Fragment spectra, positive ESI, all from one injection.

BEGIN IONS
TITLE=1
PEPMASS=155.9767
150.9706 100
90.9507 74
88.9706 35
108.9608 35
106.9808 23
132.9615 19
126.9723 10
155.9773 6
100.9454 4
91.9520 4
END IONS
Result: Reads as inorganic or metal-containing ion. Estimated probability 0.80. RT 10.3 min.

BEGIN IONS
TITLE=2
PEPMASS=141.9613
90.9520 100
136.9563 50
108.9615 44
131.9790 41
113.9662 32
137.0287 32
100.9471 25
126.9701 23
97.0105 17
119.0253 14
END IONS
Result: Reads as inorganic or metal-containing ion. Estimated probability 0.80. RT 10.3 min.

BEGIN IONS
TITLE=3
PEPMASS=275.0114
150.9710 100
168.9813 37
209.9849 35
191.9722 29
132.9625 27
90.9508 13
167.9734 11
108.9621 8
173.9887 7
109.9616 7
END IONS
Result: Reads as inorganic or metal-containing ion. Estimated probability 0.80. RT 10.3 min.

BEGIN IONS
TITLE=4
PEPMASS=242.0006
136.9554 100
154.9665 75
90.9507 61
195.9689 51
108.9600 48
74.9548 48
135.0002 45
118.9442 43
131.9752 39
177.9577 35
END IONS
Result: Reads as inorganic or metal-containing ion. Estimated probability 0.80. RT 10.3 min.

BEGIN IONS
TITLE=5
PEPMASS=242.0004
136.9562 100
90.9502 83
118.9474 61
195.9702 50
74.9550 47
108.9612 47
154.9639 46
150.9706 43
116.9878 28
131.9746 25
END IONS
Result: Reads as inorganic or metal-containing ion. Estimated probability 0.80. RT 10.4 min.

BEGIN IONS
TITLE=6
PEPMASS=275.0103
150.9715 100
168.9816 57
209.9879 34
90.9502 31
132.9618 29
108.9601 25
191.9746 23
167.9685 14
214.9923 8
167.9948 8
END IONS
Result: Reads as inorganic or metal-containing ion. Estimated probability 0.80. RT 10.4 min.

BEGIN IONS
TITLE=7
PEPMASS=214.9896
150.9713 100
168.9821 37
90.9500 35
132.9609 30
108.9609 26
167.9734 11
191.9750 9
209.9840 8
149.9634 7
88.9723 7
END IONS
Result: Reads as inorganic or metal-containing ion. Estimated probability 0.80. RT 10.4 min.

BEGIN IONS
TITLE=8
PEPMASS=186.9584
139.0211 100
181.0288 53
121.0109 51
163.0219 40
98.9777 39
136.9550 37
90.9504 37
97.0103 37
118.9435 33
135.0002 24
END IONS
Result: Reads as inorganic or metal-containing ion. This scan alone may not settle the call. Estimated probability 0.72. RT 10.4 min.

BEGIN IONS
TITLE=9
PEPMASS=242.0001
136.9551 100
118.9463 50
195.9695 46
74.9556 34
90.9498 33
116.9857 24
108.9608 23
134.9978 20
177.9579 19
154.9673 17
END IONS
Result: Reads as inorganic or metal-containing ion. Estimated probability 0.80. RT 10.4 min.

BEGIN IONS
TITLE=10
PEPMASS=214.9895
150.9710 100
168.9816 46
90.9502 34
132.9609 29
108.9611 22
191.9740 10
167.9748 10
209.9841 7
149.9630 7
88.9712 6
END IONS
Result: Reads as inorganic or metal-containing ion. Estimated probability 0.80. RT 10.4 min.

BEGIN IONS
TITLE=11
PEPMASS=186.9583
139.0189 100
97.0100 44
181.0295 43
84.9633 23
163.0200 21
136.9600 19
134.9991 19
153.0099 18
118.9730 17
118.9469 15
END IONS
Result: Reads as inorganic or metal-containing ion. This scan alone may not settle the call. Estimated probability 0.64. RT 10.4 min.

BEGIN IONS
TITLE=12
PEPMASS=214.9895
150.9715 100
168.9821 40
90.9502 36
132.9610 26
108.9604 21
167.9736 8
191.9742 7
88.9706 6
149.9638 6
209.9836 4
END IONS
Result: Reads as inorganic or metal-containing ion. Estimated probability 0.80. RT 10.4 min.

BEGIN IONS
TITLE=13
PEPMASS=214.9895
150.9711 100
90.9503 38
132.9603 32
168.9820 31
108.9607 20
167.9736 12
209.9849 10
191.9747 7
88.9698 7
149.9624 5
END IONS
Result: Reads as inorganic or metal-containing ion. Estimated probability 0.80. RT 10.5 min.

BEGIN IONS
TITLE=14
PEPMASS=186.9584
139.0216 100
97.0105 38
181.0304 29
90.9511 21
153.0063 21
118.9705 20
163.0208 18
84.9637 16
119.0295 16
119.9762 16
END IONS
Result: Reads as inorganic or metal-containing ion. This scan alone may not settle the call. Estimated probability 0.77. RT 10.5 min.

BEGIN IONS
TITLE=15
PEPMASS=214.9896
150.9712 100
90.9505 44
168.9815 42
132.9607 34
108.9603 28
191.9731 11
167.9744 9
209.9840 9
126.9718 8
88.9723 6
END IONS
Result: Reads as inorganic or metal-containing ion. Estimated probability 0.80. RT 10.5 min.

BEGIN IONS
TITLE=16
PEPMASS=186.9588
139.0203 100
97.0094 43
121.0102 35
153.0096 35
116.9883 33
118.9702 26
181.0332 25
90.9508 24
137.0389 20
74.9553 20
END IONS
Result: Reads as inorganic or metal-containing ion. This scan alone may not settle the call. Estimated probability 0.67. RT 10.5 min.

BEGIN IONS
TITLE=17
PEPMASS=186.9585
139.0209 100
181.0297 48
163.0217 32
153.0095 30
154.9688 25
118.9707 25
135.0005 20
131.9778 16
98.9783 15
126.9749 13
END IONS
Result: Reads as inorganic or metal-containing ion. This scan alone may not settle the call. Estimated probability 0.71. RT 10.5 min.

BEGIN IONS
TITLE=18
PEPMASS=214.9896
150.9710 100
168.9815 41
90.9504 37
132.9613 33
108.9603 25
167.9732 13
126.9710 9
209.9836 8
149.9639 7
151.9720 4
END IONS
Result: Reads as inorganic or metal-containing ion. Estimated probability 0.80. RT 10.5 min.

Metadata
Listed for the study as a whole: Mus musculus, Leishmania major
MS platform: maXis
Preparation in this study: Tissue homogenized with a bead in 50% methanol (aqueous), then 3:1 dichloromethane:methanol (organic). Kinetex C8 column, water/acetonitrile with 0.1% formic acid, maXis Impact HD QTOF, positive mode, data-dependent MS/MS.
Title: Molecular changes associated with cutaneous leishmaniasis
Tags: Leishmania major, cutaneous leishmaniasis, footpads, cell culture, parasite
Accession: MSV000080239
